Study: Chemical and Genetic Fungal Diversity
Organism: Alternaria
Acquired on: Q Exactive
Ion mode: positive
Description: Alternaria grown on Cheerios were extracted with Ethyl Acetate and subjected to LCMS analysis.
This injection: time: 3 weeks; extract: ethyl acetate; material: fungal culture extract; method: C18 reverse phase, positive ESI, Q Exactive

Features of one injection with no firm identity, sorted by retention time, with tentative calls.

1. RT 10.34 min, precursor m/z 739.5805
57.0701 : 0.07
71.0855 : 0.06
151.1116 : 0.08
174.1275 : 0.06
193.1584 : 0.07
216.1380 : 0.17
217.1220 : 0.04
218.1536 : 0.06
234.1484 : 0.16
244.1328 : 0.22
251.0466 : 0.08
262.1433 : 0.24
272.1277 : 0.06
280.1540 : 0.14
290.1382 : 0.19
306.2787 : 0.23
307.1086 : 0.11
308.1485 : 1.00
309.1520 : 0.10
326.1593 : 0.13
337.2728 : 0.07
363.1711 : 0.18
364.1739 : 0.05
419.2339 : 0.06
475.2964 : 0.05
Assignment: Fragments with one fitting formula: 174.1275 C12H16N+, 151.1116 C10H15O+, 71.0855 C5H11+, 57.0701 C4H9+.

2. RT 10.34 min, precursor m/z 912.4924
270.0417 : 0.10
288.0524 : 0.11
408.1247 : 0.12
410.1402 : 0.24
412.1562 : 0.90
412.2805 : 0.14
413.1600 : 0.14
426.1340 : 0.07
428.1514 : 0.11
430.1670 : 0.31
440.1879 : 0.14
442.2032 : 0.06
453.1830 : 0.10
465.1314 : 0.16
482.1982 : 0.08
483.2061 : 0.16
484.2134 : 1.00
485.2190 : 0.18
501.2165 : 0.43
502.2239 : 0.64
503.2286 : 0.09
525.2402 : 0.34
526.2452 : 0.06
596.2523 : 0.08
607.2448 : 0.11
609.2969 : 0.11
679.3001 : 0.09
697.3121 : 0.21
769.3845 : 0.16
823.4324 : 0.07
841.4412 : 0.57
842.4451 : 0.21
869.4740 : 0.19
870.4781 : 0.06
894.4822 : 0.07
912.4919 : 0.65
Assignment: Not annotated.

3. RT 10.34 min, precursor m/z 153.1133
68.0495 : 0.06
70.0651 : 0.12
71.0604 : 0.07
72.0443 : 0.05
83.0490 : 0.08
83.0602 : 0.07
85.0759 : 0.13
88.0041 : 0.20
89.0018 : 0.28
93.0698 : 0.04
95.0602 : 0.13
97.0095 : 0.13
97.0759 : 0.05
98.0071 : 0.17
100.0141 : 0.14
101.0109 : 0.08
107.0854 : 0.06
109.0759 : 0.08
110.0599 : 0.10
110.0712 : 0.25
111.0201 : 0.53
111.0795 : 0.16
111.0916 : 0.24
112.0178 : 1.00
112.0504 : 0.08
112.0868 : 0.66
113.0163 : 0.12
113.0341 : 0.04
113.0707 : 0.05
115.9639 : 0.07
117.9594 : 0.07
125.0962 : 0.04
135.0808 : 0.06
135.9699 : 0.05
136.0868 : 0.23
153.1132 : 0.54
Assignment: Ion formula C7H13N4+; adduct and structure open.

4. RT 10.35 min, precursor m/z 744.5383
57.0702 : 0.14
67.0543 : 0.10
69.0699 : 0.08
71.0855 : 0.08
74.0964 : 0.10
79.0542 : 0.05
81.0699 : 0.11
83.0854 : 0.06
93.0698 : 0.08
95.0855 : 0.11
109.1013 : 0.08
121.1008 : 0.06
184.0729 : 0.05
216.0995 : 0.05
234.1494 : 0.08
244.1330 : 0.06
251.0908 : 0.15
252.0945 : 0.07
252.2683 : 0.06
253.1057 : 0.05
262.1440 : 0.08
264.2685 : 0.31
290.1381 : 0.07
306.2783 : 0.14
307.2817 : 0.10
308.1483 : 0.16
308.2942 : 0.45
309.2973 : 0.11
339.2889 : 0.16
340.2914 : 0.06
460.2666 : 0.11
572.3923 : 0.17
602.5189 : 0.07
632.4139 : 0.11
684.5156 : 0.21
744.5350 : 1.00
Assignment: Tentative composition C42H75NNaO8+. Another ion of the same compound would help confirm this.
Peaks:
- m/z 744.5350 C42H75NNaO8+ (precursor)
- m/z 684.5156 C40H71NNaO6+ loss of C2H4O2
- m/z 632.4139 C34H59NNaO8+ loss of C8H16
- m/z 572.3923 C32H55NNaO6+ loss of C10H20O2
- m/z 460.2666 C24H39NNaO6+
- m/z 339.2889 C21H39O3+
- m/z 308.2942 C20H38NO+
- m/z 308.1483 C16H22NO5+
- m/z 306.2783 C20H36NO+
- m/z 290.1381 C16H20NO4+
- m/z 264.2685 C18H34N+
- m/z 262.1440 C15H20NO3+
- m/z 252.2683 C17H34N+
- m/z 251.0908 C13H15O5+
- m/z 244.1330 C15H18NO2+
- m/z 234.1494 C14H20NO2+
- m/z 216.0995 C11H15NNaO2+
- m/z 184.0729 C10H11NNaO+
- m/z 121.1008 C9H13+
- m/z 109.1013 C8H13+
- m/z 95.0855 C7H11+
- m/z 93.0698 C7H9+
- m/z 83.0854 C6H11+
- m/z 81.0699 C6H9+
- m/z 79.0542 C6H7+
- m/z 74.0964 C4H12N+
- m/z 71.0855 C5H11+
- m/z 69.0699 C5H9+
- m/z 67.0543 C5H7+
- m/z 57.0702 C4H9+

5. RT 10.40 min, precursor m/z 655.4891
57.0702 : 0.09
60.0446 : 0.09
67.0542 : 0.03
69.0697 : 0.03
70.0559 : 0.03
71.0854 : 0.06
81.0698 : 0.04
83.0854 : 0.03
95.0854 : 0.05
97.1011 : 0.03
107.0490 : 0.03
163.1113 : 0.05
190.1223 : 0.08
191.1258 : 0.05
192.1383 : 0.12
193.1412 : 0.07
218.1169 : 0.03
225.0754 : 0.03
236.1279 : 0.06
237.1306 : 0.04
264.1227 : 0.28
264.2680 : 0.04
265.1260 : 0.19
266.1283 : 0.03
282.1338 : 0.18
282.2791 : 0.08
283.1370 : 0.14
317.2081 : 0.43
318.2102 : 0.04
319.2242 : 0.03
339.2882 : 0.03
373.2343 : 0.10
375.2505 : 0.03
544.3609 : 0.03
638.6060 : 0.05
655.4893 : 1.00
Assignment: Tentative composition C39H68NaO6+.

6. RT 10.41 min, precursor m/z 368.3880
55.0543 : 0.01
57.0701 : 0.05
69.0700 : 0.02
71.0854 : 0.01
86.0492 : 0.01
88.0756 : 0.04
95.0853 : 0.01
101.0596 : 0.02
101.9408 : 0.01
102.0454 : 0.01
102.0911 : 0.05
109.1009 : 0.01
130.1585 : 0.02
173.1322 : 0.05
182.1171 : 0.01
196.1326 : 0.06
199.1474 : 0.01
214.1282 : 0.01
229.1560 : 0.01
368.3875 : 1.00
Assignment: Tentative composition C24H50NO+.
Candidates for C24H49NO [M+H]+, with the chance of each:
- 0.26 tetracosanamide, CCCCCCCCCCCCCCCCCCCCCCCC(N)=O
- 0.74 not listed
Peaks:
- m/z 368.3875 C24H50NO+ (precursor)
- m/z 130.1585 C8H20N+
- m/z 109.1009 C8H13+
- m/z 102.0911 C5H12NO+
- m/z 95.0853 C7H11+
- m/z 88.0756 C4H10NO+
- m/z 71.0854 C5H11+
- m/z 69.0700 C5H9+
- m/z 57.0701 C4H9+
- m/z 55.0543 C4H7+

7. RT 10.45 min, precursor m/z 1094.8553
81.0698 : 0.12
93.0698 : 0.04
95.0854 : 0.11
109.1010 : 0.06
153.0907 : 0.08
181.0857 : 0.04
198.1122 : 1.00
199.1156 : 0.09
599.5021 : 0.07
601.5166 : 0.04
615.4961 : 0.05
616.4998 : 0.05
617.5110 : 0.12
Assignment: Fragments with one fitting formula: 109.1010 C8H13+, 95.0854 C7H11+, 81.0698 C6H9+.

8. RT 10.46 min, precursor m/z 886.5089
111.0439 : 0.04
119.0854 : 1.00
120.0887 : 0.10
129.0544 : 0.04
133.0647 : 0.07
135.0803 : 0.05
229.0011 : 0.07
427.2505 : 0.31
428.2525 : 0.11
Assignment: Fragments with one fitting formula: 135.0803 C9H11O+, 119.0854 C9H11+.

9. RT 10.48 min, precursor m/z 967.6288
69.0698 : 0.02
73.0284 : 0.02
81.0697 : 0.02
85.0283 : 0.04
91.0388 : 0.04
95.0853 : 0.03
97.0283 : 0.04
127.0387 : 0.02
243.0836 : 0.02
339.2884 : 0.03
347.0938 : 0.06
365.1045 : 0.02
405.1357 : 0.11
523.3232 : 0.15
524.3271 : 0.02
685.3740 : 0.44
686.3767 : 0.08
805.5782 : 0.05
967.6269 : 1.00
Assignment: Neutral losses: C6H10O5 to 805.5782. Fragments with one fitting formula: 97.0283 C5H5O2+, 95.0853 C7H11+, 91.0388 C3H7O3+, 85.0283 C4H5O2+.

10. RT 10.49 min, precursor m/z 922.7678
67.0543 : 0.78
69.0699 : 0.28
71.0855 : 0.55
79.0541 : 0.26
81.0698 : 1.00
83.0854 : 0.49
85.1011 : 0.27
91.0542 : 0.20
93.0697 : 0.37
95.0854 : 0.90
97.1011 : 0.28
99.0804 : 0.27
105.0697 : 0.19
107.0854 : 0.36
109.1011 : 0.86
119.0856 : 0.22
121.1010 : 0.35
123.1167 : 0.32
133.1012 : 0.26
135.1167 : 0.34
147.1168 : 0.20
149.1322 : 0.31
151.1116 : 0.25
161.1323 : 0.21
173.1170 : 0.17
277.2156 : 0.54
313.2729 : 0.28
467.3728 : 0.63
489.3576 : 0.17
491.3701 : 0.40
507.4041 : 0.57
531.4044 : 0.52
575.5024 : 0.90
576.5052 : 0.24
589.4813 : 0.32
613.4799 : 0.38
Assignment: Tentative composition C55H104NO9+.
Peaks:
- m/z 589.4813 C37H65O5+
- m/z 575.5024 C37H67O4+
- m/z 507.4041 C31H55O5+
- m/z 489.3576 C30H49O5+
- m/z 467.3728 C28H51O5+
- m/z 313.2729 C19H37O3+
- m/z 277.2156 C18H29O2+
- m/z 173.1170 C9H17O3+
- m/z 161.1323 C12H17+
- m/z 151.1116 C10H15O+
- m/z 149.1322 C11H17+
- m/z 147.1168 C11H15+
- m/z 135.1167 C10H15+
- m/z 133.1012 C10H13+
- m/z 123.1167 C9H15+
- m/z 121.1010 C9H13+
- m/z 119.0856 C9H11+
- m/z 109.1011 C8H13+
- m/z 107.0854 C8H11+
- m/z 105.0697 C8H9+
- m/z 99.0804 C6H11O+
- m/z 97.1011 C7H13+
- m/z 95.0854 C7H11+
- m/z 93.0697 C7H9+
- m/z 91.0542 C7H7+
- m/z 85.1011 C6H13+
- m/z 83.0854 C6H11+
- m/z 81.0698 C6H9+
- m/z 79.0541 C6H7+
- m/z 71.0855 C5H11+
- m/z 69.0699 C5H9+
- m/z 67.0543 C5H7+

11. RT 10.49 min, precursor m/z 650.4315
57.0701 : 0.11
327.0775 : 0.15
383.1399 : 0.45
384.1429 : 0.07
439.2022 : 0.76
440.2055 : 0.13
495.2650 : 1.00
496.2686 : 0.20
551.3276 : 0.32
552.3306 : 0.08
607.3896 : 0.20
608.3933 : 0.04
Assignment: Candidate ion formulas, none certain: C40H61NO4P+ (score 0.14, explains 70%). Fragments with one fitting formula: 57.0701 C4H9+.

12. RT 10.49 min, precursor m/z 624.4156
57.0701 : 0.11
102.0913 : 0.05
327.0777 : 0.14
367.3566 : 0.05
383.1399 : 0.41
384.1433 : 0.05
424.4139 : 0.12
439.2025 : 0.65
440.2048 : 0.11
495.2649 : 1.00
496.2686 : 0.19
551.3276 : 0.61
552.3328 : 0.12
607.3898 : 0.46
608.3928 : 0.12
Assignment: Tentative composition C38H59NO4P+.
Candidates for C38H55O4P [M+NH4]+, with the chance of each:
- 0.17 CC(C)(C)c1ccc(OP(=O)(Oc2ccc(C(C)(C)C)cc2C(C)(C)C)Oc2ccc(C(C)(C)C)cc2C(C)(C)C)cc1 (in silico)
- 0.83 not listed
Peaks:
- m/z 607.3898 C38H56O4P+ loss of NH3
- m/z 551.3276 C34H48O4P+ loss of C4H11N
- m/z 495.2649 C30H40O4P+ loss of C8H19N
- m/z 439.2025 C26H32O4P+ loss of C12H27N
- m/z 383.1399 C22H24O4P+
- m/z 327.0777 C18H16O4P+
- m/z 57.0701 C4H9+

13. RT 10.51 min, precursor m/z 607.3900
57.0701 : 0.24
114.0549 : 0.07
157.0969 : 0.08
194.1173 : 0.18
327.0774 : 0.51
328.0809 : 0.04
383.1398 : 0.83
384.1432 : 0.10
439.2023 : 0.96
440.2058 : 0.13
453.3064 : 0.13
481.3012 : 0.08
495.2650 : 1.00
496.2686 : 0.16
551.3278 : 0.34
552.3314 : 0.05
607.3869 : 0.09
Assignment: C38H56O4P+; most likely C38H55O4P as [M+H]+. No structure assigned. Class: Organic phosphoric acids and derivatives.
Candidates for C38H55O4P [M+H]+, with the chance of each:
- 0.20 CC(C)(C)c1ccc(OP(=O)(Oc2ccc(C(C)(C)C)cc2C(C)(C)C)Oc2ccc(C(C)(C)C)cc2C(C)(C)C)cc1 (in silico)
- 0.80 not listed
Peaks:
- m/z 607.3869 C38H56O4P+ (precursor)
- m/z 551.3278 C34H48O4P+ loss of C4H8
- m/z 495.2650 C30H40O4P+ loss of C8H16
- m/z 439.2023 C26H32O4P+ loss of C12H24
- m/z 383.1398 C22H24O4P+
- m/z 327.0774 C18H16O4P+
- m/z 57.0701 C4H9+

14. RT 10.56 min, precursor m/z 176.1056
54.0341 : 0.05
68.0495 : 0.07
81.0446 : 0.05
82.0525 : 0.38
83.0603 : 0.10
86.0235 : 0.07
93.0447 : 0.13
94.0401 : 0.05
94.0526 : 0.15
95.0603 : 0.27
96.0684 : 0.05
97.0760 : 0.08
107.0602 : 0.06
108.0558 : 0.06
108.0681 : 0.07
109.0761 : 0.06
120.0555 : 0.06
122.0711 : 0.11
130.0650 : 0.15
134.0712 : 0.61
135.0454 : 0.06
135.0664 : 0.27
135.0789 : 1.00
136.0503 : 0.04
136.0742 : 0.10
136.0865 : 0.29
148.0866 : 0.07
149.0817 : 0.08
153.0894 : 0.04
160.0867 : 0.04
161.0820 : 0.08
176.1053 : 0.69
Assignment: Neutral losses: C2H6O to 130.0650. Fragments with one fitting formula: 161.0820 C8H9N4+, 149.0817 C7H9N4+, 148.0866 C8H10N3+, 136.0865 C7H10N3+, 135.0664 C6H7N4+, 134.0712 C7H8N3+, 130.0650 C9H8N+, 122.0711 C6H8N3+, 120.0555 C6H6N3+, 109.0761 C6H9N2+, 108.0558 C5H6N3+, 107.0602 C6H7N2+, 68.0495 C4H6N+. Often a marker: 130.0650 (indole methylene); isomers are possible.

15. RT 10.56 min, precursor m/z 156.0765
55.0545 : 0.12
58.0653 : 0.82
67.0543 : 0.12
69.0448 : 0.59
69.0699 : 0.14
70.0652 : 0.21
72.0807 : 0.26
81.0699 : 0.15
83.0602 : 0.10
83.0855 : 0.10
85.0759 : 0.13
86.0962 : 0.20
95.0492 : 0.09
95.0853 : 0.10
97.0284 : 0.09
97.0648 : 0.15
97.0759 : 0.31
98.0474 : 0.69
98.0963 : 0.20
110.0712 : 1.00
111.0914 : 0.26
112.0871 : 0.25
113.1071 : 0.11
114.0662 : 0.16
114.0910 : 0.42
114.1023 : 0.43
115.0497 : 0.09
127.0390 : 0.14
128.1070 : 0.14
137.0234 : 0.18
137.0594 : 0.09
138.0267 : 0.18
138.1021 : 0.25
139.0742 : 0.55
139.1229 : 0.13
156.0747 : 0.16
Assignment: [M+H]+ of C6H9N3O2; best candidate, uncertain: histidine, NC(Cc1c[nH]cn1)C(=O)O.
Candidates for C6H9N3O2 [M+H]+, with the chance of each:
- 0.58 histidine, NC(Cc1c[nH]cn1)C(=O)O
- 0.42 not listed
Peaks:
- m/z 156.0747 C6H10N3O2+ (precursor)
- m/z 139.0742 C6H9N3O+•
- m/z 115.0497 C4H7N2O2+ loss of C2H3N
- m/z 114.0662 C4H8N3O+ loss of C2H2O
- m/z 112.0871 C5H10N3+ loss of CO2
- m/z 110.0712 C5H8N3+ loss of CH2O2
- m/z 97.0759 C5H9N2+ loss of CHNO2
- m/z 97.0284 C5H5O2+ loss of CH5N3
- m/z 85.0759 C4H9N2+ loss of C2HNO2
- m/z 83.0602 C4H7N2+ loss of C2H3NO2
- m/z 72.0807 C4H10N+ loss of C2N2O2
- m/z 70.0652 C4H8N+ loss of C2H2N2O2
- m/z 69.0699 C5H9+ loss of CHN3O2
- m/z 69.0448 C3H5N2+ loss of C3H5NO2
- m/z 67.0543 C5H7+ loss of CH3N3O2
- m/z 58.0653 C3H8N+ loss of C3H2N2O2
- m/z 55.0545 C4H7+ loss of C2H3N3O2

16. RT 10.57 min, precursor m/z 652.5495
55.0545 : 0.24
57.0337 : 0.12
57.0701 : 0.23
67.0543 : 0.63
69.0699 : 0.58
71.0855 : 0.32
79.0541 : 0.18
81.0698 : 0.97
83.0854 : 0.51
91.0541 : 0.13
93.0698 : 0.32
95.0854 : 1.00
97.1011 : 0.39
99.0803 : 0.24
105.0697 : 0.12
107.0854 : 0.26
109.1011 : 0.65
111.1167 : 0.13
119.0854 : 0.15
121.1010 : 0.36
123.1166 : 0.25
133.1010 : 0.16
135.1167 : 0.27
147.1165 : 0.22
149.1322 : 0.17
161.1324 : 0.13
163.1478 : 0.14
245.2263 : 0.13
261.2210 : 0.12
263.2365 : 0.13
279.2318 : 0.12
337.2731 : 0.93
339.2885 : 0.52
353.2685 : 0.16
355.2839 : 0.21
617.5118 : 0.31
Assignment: Tentative composition C39H74NO6+.
Peaks:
- m/z 617.5118 C39H69O5+ loss of H2O + NH3
- m/z 355.2839 C21H39O4+
- m/z 353.2685 C21H37O4+
- m/z 339.2885 C21H39O3+
- m/z 337.2731 C21H37O3+
- m/z 279.2318 C18H31O2+
- m/z 263.2365 C18H31O+
- m/z 261.2210 C18H29O+
- m/z 245.2263 C18H29+
- m/z 163.1478 C12H19+
- m/z 161.1324 C12H17+
- m/z 149.1322 C11H17+
- m/z 147.1165 C11H15+
- m/z 135.1167 C10H15+
- m/z 133.1010 C10H13+
- m/z 123.1166 C9H15+
- m/z 121.1010 C9H13+
- m/z 119.0854 C9H11+
- m/z 111.1167 C8H15+
- m/z 109.1011 C8H13+
- m/z 107.0854 C8H11+
- m/z 105.0697 C8H9+
- m/z 99.0803 C6H11O+
- m/z 97.1011 C7H13+
- m/z 95.0854 C7H11+
- m/z 93.0698 C7H9+
- m/z 91.0541 C7H7+
- m/z 83.0854 C6H11+
- m/z 81.0698 C6H9+
- m/z 79.0541 C6H7+
- m/z 71.0855 C5H11+
- m/z 69.0699 C5H9+
- m/z 67.0543 C5H7+
- m/z 57.0701 C4H9+
- m/z 57.0337 C3H5O+
- m/z 55.0545 C4H7+
